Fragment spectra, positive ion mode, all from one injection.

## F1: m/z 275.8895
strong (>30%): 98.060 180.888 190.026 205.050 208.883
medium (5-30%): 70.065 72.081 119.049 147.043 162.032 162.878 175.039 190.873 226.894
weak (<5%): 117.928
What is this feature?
Fragments with one fitting formula: 72.081 C4H10N+, 70.065 C4H8N+. Retention 0.6 min.

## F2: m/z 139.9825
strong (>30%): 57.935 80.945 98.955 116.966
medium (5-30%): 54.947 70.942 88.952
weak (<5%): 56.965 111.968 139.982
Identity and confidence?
Likely inorganic or metal-containing ion. Confidence 0.80. Retention 0.7 min.

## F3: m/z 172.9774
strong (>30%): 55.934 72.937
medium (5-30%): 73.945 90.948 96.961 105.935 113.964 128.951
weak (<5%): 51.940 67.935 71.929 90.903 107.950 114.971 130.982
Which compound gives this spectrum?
Likely inorganic or metal-containing ion. Confidence 0.80. Retention 0.7 min.

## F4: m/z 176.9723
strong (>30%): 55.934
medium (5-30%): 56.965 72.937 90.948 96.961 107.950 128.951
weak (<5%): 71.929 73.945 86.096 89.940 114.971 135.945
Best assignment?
Likely inorganic or metal-containing ion. Confidence 0.80. Retention 0.7 min.

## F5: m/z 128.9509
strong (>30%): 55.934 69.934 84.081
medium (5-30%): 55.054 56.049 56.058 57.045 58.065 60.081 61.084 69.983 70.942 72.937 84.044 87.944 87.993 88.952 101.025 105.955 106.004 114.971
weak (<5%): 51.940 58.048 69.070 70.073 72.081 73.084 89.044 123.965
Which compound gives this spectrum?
Reads as iron adduct ion (FeC2H3NO2+). This scan alone may not settle the call. Confidence 0.95. Retention 0.7 min.

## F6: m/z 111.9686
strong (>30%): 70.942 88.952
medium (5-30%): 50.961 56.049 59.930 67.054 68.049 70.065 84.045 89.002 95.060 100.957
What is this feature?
Likely inorganic or metal-containing ion. Confidence 0.80. Retention 0.7 min.

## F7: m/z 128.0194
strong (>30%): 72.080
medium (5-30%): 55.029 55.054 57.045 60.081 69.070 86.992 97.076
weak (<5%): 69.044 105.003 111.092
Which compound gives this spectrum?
Reads as magnesium adduct ion (MgC3H6NO3+). This scan alone may not settle the call. Confidence 0.79. Retention 0.7 min.

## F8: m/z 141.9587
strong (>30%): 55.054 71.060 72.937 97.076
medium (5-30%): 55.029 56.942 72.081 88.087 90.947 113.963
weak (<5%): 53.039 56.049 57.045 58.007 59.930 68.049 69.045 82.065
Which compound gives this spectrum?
Reads as iron adduct ion (FeC3H4NO2+). This scan alone may not settle the call. Confidence 0.92. Retention 0.7 min.

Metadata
Source: Piper
Acquired on: Orbitrap ID-X
Preparation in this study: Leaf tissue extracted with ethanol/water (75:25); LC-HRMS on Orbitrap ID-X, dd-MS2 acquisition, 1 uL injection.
Extract: ethanol/water 75:25
Material: leaf
Method: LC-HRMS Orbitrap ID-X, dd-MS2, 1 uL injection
Study: Piper Plants LC-HRMS Screening
Keywords: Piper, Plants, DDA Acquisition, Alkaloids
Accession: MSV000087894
